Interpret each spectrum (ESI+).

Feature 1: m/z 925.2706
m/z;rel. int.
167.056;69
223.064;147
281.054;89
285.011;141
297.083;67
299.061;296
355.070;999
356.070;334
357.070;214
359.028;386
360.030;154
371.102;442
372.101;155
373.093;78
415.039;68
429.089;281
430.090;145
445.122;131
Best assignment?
Likely siloxane background ion. tR 10.1 min.

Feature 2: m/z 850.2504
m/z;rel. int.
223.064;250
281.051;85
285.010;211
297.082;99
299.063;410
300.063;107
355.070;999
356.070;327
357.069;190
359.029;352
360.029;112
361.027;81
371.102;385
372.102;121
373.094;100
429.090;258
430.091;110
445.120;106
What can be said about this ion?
Likely siloxane background ion. tR 10.1 min.

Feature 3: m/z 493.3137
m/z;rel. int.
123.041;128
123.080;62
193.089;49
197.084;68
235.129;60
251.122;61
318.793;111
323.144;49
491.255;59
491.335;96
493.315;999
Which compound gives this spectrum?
Best ion formula, uncertain: C26H46NaO7+. Another ion of the same compound would help confirm this. tR 10.5 min.

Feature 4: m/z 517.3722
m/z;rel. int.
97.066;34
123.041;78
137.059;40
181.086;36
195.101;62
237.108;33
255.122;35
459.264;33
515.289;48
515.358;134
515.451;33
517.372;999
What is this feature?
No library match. Candidate ion formulas, none certain: C26H54NaO8+ 0.19. tR 10.7 min.

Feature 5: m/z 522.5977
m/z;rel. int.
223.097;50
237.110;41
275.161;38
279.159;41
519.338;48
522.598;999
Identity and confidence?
Best ion formula, uncertain: C36H76N+. tR 11.2 min.

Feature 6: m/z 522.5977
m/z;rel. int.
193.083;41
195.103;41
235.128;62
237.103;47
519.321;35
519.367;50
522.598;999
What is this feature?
Best ion formula, uncertain: C36H76N+. tR 11.4 min.

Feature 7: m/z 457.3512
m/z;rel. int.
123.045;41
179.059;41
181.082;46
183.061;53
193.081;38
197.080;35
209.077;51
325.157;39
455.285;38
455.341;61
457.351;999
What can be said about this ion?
Best ion formula, uncertain: C26H49O6+. This scan alone may not settle the call. tR 11.5 min.

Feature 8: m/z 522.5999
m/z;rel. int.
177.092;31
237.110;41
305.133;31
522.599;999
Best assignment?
Best ion formula, uncertain: C36H76N+. tR 11.8 min.

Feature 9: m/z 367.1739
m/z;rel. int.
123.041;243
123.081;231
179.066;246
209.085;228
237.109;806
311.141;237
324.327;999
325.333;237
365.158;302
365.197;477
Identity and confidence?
Best ion formula, uncertain: C17H28NaO7+. This spectrum alone may not be enough to confirm it. tR 12.0 min.

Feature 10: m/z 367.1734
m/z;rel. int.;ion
123.042;586;
137.055;375;
193.086;528;C11H13O3+ loss of C6H15NaO4
209.079;677;
237.110;437;
284.298;370;
295.151;581;
309.130;384;
324.326;999;
365.203;456;
367.175;480;C17H28NaO7+ precursor
Annotation?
Best ion formula, uncertain: C17H28NaO7+. This spectrum alone may not be enough to confirm it. tR 12.1 min.

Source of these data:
Instrument: maXis
Sample: run type: blank
Project: Urine Storage Study 5.16.22
